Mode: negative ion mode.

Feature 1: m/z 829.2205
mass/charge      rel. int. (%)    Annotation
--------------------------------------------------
447.094          100              C21H19O11-
300.028          54               C15H8O7-•
301.035          46               C15H9O7-
271.025          32
255.031          14
448.098          13
151.003          10
243.030          6                C13H7O5-
178.999          6
261.076          5
302.039          4
272.030          4
381.120          4
121.030          3
163.004          3
227.035          3
233.082          3
83.014           2
Likely formula C39H42O20 ([M-H]-, ion C39H41O20-). Estimated probability 0.74. Collision energy 27.5.

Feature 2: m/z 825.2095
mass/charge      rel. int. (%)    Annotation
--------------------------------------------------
453.104          100              C20H21O12-
169.014          31               C7H5O5-
125.025          29               C6H5O3-
124.017          13               C6H4O3-•
123.009          11
454.107          11
313.057          8                C13H13O9-
139.040          7                C7H7O3-
151.004          6
183.030          4                C8H7O5-
168.007          4
107.014          4
139.004          4
121.030          3
71.014           3
371.098          3
111.009          2
140.011          2
Best ion formula, uncertain: C36H41O22-. Estimated probability 0.82. Collision energy 27.5.

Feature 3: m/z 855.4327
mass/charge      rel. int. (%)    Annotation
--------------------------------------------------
427.213          100              C25H31O6-
369.134          61               C21H21O6-
428.216          12
370.138          7
277.217          4                C18H29O2-
207.103          2
Best ion formula, uncertain: C50H63O12-. Estimated probability 0.68. Collision energy 27.5.

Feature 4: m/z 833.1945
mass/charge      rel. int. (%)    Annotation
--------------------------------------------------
314.007          100
298.983          85
312.999          67
833.194          66               C41H37O19- precursor
329.030          60               C16H9O8-
270.989          44
297.976          31
299.991          22
269.981          17
285.003          17
315.013          17
653.113          13
328.022          11
286.011          6
301.000          6
330.036          6
283.996          5
242.994          5
Best ion formula, uncertain: C41H37O19-. Estimated probability 0.58. Collision energy 27.5.

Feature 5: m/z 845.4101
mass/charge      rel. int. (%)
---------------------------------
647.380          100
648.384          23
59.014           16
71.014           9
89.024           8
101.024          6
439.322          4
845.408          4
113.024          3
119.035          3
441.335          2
Low-mass fragments fit 101.024 C4H5O3-, 89.024 C3H5O3-, 71.014 C3H3O2-, 59.014 C2H3O2-. Collision energy 27.5.

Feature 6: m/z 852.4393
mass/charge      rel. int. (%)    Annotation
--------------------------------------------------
647.380          100              C36H55O10-
648.384          22
71.014           7                C3H3O2-
89.024           6                C3H5O3-
101.025          5                C4H5O3-
527.338          4
119.035          3
852.441          3                C43H66NO16- precursor
113.025          2
439.322          2
Best ion formula, uncertain: C43H66NO16-. Estimated probability 0.52. Collision energy 27.5.

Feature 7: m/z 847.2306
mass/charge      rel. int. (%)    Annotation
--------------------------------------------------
299.056          100              C16H11O6-
475.088          43               C22H19O12-
113.025          11               C5H5O3-
300.060          9
85.030           7                C4H5O2-
71.014           6                C3H3O2-
476.093          5
175.025          5                C6H7O6-
243.065          4
59.014           4
209.082          3
69.101           3
99.009           3
93.035           2
271.061          2
177.020          2
Best ion formula, uncertain: C39H43O21-. Estimated probability 0.54. Collision energy 27.5.

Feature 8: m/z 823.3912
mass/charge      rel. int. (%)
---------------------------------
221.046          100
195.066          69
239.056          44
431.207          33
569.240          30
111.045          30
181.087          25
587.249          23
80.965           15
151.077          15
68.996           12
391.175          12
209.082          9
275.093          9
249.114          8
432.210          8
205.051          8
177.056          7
Low-mass fragments fit 151.077 C9H11O2-, 111.045 C6H7O2-. Collision energy 27.5.

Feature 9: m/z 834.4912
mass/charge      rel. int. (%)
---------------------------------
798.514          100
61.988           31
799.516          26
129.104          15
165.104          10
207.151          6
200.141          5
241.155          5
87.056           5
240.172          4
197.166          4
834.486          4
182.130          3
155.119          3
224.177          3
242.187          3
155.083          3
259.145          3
Mass differences fit HCl to 798.514. Low-mass fragments fit 165.104 C9H13N2O-, 129.104 C6H13N2O-. Collision energy 27.5.

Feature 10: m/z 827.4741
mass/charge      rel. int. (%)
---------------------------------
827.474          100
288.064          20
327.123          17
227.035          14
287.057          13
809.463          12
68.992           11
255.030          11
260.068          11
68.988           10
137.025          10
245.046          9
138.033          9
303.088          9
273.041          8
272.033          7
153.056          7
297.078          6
Mass differences fit H2O to 809.463. Low-mass fragments fit 153.056 C8H9O3-. Collision energy 27.5.

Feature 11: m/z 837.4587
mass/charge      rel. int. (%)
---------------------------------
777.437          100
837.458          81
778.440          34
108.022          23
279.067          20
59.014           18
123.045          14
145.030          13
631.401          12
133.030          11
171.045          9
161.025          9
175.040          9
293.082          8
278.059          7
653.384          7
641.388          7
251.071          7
Mass differences fit C2H4O2 to 777.437. Low-mass fragments fit 123.045 C7H7O2-, 59.014 C2H3O2-. Collision energy 27.5.

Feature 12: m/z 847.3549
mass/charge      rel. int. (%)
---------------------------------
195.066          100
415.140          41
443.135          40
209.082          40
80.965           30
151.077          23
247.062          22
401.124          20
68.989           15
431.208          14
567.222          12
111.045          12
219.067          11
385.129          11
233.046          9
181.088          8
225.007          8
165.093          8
Low-mass fragments fit 165.093 C10H13O2-, 111.045 C6H7O2-. Collision energy 27.5.

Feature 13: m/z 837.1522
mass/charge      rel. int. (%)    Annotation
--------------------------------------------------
169.014          100              C7H5O5-
125.025          82               C6H5O3-
685.141          72               C32H29O17-
261.077          56               C14H13O5-
533.130          50               C25H25O13-
211.025          47               C9H7O6-
233.082          41               C13H13O4-
515.120          39               C25H23O12-
667.131          37               C32H27O16-
243.066          32               C14H11O4-
271.045          25               C11H11O8-
219.066          19               C12H11O4-
107.014          19
291.087          18               C15H15O6-
686.145          16
381.119          15               C18H21O9-
273.077          14               C15H13O5-
168.007          13               C7H4O5-•
Best ion formula, uncertain: C39H33O21-. Estimated probability 0.56. Collision energy 27.5.

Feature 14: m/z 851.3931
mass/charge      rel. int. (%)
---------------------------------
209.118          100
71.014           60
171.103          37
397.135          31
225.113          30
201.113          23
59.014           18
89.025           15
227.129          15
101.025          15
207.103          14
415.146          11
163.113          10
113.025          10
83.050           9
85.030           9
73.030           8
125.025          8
Low-mass fragments fit 171.103 C9H15O3-, 163.113 C11H15O-, 125.025 C6H5O3-, 113.025 C5H5O3-, 101.025 C4H5O3-, 89.025 C3H5O3-, 85.030 C4H5O2-, 83.050 C5H7O-, 73.030 C3H5O2-, 71.014 C3H3O2-, 59.014 C2H3O2-. Often a marker: 89.025 (lactate); isomers are possible. Collision energy 27.5.

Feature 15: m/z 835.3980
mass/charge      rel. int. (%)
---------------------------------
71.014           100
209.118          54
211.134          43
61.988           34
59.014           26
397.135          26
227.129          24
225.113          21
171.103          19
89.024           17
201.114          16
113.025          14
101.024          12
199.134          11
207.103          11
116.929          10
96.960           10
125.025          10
Low-mass fragments fit 171.103 C9H15O3-, 125.025 C6H5O3-, 113.025 C5H5O3-, 101.024 C4H5O3-, 89.024 C3H5O3-, 71.014 C3H3O2-, 59.014 C2H3O2-. Often a marker: 89.024 (lactate); isomers are possible. Collision energy 27.5.

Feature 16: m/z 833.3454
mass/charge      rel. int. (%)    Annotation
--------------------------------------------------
443.192          100              C21H31O10-
59.014           19               C2H3O2-
71.014           16               C3H3O2-
444.196          15
89.025           12               C3H5O3-
101.025          12               C4H5O3-
113.025          9                C5H5O3-
301.000          9
85.030           6                C4H5O2-
125.025          5                C6H5O3-
119.035          5                C4H7O4-
169.014          3
289.071          3
73.029           3
87.009           2
83.014           2
177.055          2
Best ion formula, uncertain: C38H57O20-. Estimated probability 0.76. Collision energy 27.5.

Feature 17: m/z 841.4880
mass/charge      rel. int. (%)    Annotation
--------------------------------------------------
195.066          100              C10H11O4-
277.217          100              C18H29O2-
209.082          93               C11H13O4-
181.088          89               C10H13O3-
298.297          63
231.744          62
179.217          56
Best ion formula, uncertain: C44H74O13P-. Estimated probability 0.69. Collision energy 27.5.

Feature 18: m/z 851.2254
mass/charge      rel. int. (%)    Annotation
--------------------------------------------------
371.098          100              C16H19O10-
121.030          60               C7H5O2-
317.067          38               C16H13O7-
249.062          36               C9H13O8-
139.040          15               C7H7O3-
113.025          13               C5H5O3-
85.030           12               C4H5O2-
75.009           12               C2H3O3-
71.014           11               C3H3O2-
372.102          9
59.014           8                C2H3O2-
299.056          8                C16H11O6-
99.009           7                C4H3O3-
165.019          7                C8H5O4-
193.014          5                C9H5O5-
479.074          5                C10H23O21-
167.035          5                C8H7O4-
95.014           4
Best ion formula, uncertain: C38H43O22-. Estimated probability 0.60. Collision energy 27.5.

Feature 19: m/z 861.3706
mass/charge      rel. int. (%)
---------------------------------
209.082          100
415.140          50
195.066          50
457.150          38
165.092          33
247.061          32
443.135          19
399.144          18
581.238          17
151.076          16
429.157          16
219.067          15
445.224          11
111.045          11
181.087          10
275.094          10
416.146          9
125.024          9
Low-mass fragments fit 125.024 C6H5O3-, 111.045 C6H7O2-. Collision energy 27.5.

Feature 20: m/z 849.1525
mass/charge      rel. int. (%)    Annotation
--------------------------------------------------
343.046          100              C17H11O8-
312.999          65
328.022          63
297.976          37
269.981          14
285.004          10
344.049          10
314.003          6
329.026          6
298.979          2
Likely formula C40H34O21 ([M-H]-, ion C40H33O21-). Estimated probability 0.76. Collision energy 27.5.

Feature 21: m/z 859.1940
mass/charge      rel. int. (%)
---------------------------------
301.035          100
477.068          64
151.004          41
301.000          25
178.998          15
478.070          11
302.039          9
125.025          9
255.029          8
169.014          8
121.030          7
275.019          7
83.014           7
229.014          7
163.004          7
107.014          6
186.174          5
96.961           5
Low-mass fragments fit 125.025 C6H5O3-, 83.014 C4H3O2-. Collision energy 27.5.

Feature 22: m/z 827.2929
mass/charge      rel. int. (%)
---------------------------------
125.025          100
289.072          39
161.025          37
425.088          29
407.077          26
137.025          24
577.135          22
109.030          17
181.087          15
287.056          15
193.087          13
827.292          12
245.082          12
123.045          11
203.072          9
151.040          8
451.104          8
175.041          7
Low-mass fragments fit 125.025 C6H5O3-, 123.045 C7H7O2-, 109.030 C6H5O2-. Collision energy 27.5.

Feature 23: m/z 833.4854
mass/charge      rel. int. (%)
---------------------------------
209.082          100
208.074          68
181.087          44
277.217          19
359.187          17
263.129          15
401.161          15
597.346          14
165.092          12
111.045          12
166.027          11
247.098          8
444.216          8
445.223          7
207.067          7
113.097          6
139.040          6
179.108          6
Low-mass fragments fit 139.040 C7H7O3-, 113.097 C7H13O-, 111.045 C6H7O2-. Collision energy 27.5.

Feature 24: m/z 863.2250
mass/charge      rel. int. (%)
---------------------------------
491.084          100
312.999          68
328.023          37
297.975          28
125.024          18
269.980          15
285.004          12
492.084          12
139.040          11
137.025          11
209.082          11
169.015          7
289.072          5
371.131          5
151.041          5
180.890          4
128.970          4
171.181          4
Low-mass fragments fit 139.040 C7H7O3-, 125.024 C6H5O3-. Collision energy 27.5.

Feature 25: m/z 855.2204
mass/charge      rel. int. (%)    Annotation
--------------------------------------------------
483.115          100              C21H23O13-
169.014          29               C7H5O5-
125.025          21               C6H5O3-
139.004          14
484.118          13
154.027          10               C7H6O4-•
168.007          9
313.057          8                C13H13O9-
140.012          8
123.009          6
371.098          6                C16H19O10-
151.004          5
107.014          4
121.030          4                C7H5O2-
69.084           4
111.009          3
183.030          3
249.061          3
Best ion formula, uncertain: C37H43O23-. Estimated probability 0.79. Collision energy 27.5.

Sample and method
Study organism: Callistemon rigidus
MS platform: Q Exactive
Project: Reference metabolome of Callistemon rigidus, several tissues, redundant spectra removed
